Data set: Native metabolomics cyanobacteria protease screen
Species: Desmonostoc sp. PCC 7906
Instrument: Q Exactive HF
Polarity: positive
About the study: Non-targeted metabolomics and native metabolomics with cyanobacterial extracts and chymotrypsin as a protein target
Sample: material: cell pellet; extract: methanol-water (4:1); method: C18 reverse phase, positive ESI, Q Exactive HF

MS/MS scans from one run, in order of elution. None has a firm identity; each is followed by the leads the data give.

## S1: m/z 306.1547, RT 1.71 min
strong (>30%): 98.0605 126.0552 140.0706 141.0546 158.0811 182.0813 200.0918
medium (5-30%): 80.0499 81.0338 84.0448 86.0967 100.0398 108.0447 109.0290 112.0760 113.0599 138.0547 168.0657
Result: Ion C13H24NO7+, likely [M+H]+ of C13H23NO7; structure open.
Peak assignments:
80.0499 C5H6N+
81.0338 C5H5O+
84.0448 C4H6NO+
86.0967 C5H12N+
98.0605 C5H8NO+
100.0398 C4H6NO2+
108.0447 C6H6NO+
109.0290 C6H5O2+
112.0760 C6H10NO+
113.0599 C6H9O2+
126.0552 C6H8NO2+
138.0547 C7H8NO2+
140.0706 C7H10NO2+
141.0546 C7H9O3+
158.0811 C7H12NO3+
168.0657 C8H10NO3+
200.0918 C9H14NO4+

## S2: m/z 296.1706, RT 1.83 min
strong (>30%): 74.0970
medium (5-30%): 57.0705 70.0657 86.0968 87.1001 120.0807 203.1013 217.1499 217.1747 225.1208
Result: By mass alone: 86.0968 C5H12N+, 74.0970 C4H12N+, 70.0657 C4H8N+, 57.0705 C4H9+. Commonly read as 86.0968 (leucine or isoleucine immonium), though other structures fit. Tentative formulas, best first: C12H26NO7+, score 0.70.

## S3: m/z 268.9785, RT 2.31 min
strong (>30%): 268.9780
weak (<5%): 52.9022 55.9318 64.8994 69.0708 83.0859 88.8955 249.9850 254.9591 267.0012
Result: Reads as inorganic or metal-containing ion.

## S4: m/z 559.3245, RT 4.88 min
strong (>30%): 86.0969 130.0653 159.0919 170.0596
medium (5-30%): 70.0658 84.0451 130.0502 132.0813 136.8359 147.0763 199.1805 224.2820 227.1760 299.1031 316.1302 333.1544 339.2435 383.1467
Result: Ion formula probably C28H43N6O6+.
Peak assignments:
70.0658 C4H8N+
84.0451 C4H6NO+
86.0969 C5H12N+
130.0502 C5H8NO3+
130.0653 C9H8N+
132.0813 C9H10N+
147.0763 C5H11N2O3+
159.0919 C10H11N2+
199.1805 C11H23N2O+
227.1760 C12H23N2O2+
299.1031 C16H15N2O4+
316.1302 C16H18N3O4+
339.2435 C22H31N2O+

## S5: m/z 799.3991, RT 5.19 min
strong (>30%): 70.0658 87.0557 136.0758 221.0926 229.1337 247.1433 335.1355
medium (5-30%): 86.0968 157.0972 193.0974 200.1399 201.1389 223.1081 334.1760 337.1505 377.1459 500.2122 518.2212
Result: By mass alone: 157.0972 C7H13N2O2+, 136.0758 C8H10NO+, 87.0557 C3H7N2O+, 86.0968 C5H12N+, 70.0658 C4H8N+. Commonly read as 136.0758 (tyrosine immonium), 86.0968 (leucine or isoleucine immonium), 70.0658 (proline immonium), though other structures fit.

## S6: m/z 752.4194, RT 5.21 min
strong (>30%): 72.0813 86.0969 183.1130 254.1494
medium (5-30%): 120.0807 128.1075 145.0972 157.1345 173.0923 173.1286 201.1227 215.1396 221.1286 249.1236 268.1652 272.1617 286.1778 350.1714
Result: By mass alone: 173.1286 C8H17N2O2+, 173.0923 C7H13N2O3+, 157.1345 C8H17N2O+, 145.0972 C6H13N2O2+, 128.1075 C7H14NO+, 120.0807 C8H10N+, 86.0969 C5H12N+, 72.0813 C4H10N+. Commonly read as 120.0807 (phenylalanine immonium), 86.0969 (leucine or isoleucine immonium), though other structures fit.

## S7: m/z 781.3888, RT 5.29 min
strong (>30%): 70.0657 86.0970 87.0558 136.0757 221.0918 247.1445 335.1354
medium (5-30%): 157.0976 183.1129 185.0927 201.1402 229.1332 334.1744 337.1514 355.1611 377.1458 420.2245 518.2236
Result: Ion formula probably C38H53N8O10+.
Peak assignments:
70.0657 C4H8N+
86.0970 C5H12N+
87.0558 C3H7N2O+
136.0757 C8H10NO+
157.0976 C7H13N2O2+
183.1129 C9H15N2O2+
185.0927 C8H13N2O3+
201.1402 C13H17N2+
229.1332 C12H15N5+•
247.1445 C14H19N2O2+
355.1611 C14H27O10+
518.2236 C19H32N7O10+

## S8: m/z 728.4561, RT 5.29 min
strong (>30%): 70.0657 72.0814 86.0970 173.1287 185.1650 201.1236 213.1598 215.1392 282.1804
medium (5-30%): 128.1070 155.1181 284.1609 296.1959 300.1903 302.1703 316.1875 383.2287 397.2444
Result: By mass alone: 173.1287 C8H17N2O2+, 155.1181 C8H15N2O+, 128.1070 C7H14NO+, 86.0970 C5H12N+, 72.0814 C4H10N+, 70.0657 C4H8N+. Commonly read as 86.0970 (leucine or isoleucine immonium), 70.0657 (proline immonium), though other structures fit.

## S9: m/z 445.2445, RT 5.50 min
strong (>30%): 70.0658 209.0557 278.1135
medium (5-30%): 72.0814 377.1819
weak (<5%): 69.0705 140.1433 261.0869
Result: Tentatively deprenylmuscoride A, C=CC(C)(C)NC(C(=O)N1CCCC1c1nc(-c2nc(C(=O)O)c(C)o2)c(C)o1)C(C)C or a related isomer (C23H32N4O5, [M+H]+).
Chance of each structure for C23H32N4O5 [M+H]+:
deprenylmuscoride A, C=CC(C)(C)NC(C(=O)N1CCCC1c1nc(-c2nc(C(=O)O)c(C)o2)c(C)o1)C(C)C (0.43)
CC(C)=CCNC(C(=O)N1CCCC1c1nc(-c2nc(C(=O)O)c(C)o2)c(C)o1)C(C)C (in silico) (0.04)
not listed (0.53)
Peak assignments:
69.0705 C5H9+
70.0658 C4H8N+
72.0814 C4H10N+
209.0557 C9H9N2O4+
261.0869 C13H13N2O4+
278.1135 C13H16N3O4+

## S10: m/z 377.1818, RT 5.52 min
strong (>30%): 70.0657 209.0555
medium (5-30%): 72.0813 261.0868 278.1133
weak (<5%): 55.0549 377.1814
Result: Ion formula probably C18H25N4O5+. Another ion of the same compound would help confirm this.
Peak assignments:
70.0657 C4H8N+
72.0813 C4H10N+
209.0555 C9H9N2O4+
377.1814 C18H25N4O5+ precursor

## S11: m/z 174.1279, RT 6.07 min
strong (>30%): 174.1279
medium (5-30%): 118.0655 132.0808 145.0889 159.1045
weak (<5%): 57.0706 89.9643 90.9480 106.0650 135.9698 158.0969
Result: [M+H]+ of C12H15N; best candidate, uncertain: 2,2,4-Trimethyl-1,2-dihydroquinoline, CC1=CC(C)(C)Nc2ccccc21.
Chance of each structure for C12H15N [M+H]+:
2,2,4-Trimethyl-1,2-dihydroquinoline, CC1=CC(C)(C)Nc2ccccc21 (0.63)
3-tert-butyl-1H-indole, CC(C)(C)c1c[nH]c2ccccc12 (0.06)
2-tert-butyl-3H-indole, CC(C)(C)C1=Nc2ccccc2C1 (0.04)
not listed (0.27)
Peak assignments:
57.0706 C4H9+
106.0650 C7H8N+ (loss of C5H8)
118.0655 C8H8N+ (loss of C4H8)
132.0808 C9H10N+ (loss of C3H6)
145.0889 C10H11N+•
158.0969 C11H12N+ (loss of CH4)
159.1045 C11H13N+•
174.1279 C12H16N+ precursor

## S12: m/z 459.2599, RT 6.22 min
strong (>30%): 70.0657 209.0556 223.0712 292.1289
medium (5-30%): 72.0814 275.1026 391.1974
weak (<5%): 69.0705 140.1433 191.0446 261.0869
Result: Ion C24H35N4O5+, likely [M+H]+ of C24H34N4O5; structure open. Class: Carboxylic acids and derivatives.
Chance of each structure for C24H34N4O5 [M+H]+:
C=CC(C)(C)NC(C(=O)N1CCCC1c1nc(-c2nc(C(=O)OC)c(C)o2)c(C)o1)C(C)C (in silico) (0.19)
not listed (0.81)
Peak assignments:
69.0705 C5H9+
70.0657 C4H8N+
72.0814 C4H10N+
140.1433 C9H18N+
209.0556 C9H9N2O4+
223.0712 C10H11N2O4+
275.1026 C14H15N2O4+

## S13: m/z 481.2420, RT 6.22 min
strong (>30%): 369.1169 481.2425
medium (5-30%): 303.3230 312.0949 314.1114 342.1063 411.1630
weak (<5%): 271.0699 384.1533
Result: Composition C24H34N4NaO5+; not identified further. Another ion of the same compound would help confirm this.

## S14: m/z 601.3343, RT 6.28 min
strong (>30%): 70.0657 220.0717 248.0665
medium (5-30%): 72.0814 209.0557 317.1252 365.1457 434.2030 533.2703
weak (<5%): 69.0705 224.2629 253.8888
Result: By mass alone: 72.0814 C4H10N+, 70.0657 C4H8N+. Commonly read as 70.0657 (proline immonium), though other structures fit.

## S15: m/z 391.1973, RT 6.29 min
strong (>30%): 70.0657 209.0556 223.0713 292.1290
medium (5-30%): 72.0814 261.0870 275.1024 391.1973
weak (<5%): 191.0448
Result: By mass alone: 72.0814 C4H10N+, 70.0657 C4H8N+. Commonly read as 70.0657 (proline immonium), though other structures fit.
